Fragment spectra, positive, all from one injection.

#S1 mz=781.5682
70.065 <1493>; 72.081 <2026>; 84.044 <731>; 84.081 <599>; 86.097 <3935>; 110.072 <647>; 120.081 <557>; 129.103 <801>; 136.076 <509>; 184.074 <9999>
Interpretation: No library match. No formula scored well. Small ions: 136.076 C8H10NO+, 129.103 C6H13N2O+, 120.081 C8H10N+, 110.072 C5H8N3+, 86.097 C5H12N+, 84.081 C5H10N+, 84.044 C4H6NO+, 72.081 C4H10N+, 70.065 C4H8N+. tR 11.9 min.

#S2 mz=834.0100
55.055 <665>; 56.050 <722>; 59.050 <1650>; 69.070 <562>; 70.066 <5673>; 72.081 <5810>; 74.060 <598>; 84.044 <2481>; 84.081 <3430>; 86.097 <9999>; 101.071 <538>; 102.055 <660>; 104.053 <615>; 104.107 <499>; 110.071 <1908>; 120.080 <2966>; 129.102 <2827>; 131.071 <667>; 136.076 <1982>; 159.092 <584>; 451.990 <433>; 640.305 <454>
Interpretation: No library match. No formula scored well. Small ions: 159.092 C10H11N2+, 136.076 C8H10NO+, 131.071 C6H11O3+, 129.102 C6H13N2O+, 120.080 C8H10N+, 110.071 C5H8N3+, 102.055 C4H8NO2+, 101.071 C4H9N2O+, 86.097 C5H12N+, 84.081 C5H10N+, 84.044 C4H6NO+, 74.060 C3H8NO+, 72.081 C4H10N+, 70.066 C4H8N+, 69.070 C5H9+, 59.050 C3H7O+, 56.050 C3H6N+, 55.055 C4H7+. Often a marker: 136.076 (tyrosine immonium), 120.080 (phenylalanine immonium), 110.071 (histidine immonium); isomers are possible. tR 5.8 min.

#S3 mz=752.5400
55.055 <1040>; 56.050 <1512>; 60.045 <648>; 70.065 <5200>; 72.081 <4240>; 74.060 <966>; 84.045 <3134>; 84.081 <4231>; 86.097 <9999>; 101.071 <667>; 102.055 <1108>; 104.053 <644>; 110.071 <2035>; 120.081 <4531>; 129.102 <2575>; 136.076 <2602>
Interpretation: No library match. Formula candidates: C39H75N3NaO9+ 0.54. If right, neutral C39H75N3O9, [M+Na]+. If C39H75N3NaO9+: assigned ions: 136.076 C8H10NO+, 129.102 C6H13N2O+, 120.081 C8H10N+, 110.071 C5H8N3+, 102.055 C4H8NO2+, 101.071 C4H9N2O+, 86.097 C5H12N+, 84.081 C5H10N+, 84.045 C4H6NO+, 74.060 C3H8NO+, 72.081 C4H10N+, 70.065 C4H8N+, 60.045 C2H6NO+, 56.050 C3H6N+, 55.055 C4H7+. tR 5.1 min.

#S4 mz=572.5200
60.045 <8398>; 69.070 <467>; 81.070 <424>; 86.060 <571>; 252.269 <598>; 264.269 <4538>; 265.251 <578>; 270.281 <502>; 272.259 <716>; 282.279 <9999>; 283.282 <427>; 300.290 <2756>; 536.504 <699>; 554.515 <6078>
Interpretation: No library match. No formula scored well. Small ions: 86.060 C4H8NO+, 60.045 C2H6NO+. tR 9.2 min.

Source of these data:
Organism or sample type: Mus musculus
Acquired on: Q Exactive
Preparation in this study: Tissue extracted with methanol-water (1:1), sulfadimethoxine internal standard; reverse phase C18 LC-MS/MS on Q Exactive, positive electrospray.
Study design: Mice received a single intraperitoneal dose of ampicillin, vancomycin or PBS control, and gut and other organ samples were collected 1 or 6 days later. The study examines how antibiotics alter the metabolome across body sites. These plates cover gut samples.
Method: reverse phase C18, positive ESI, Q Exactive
Extract: methanol-water (1:1)
Material: caecum
Dataset: ABX 3D Mouse Plates 1-16
Tags: 3DMouse
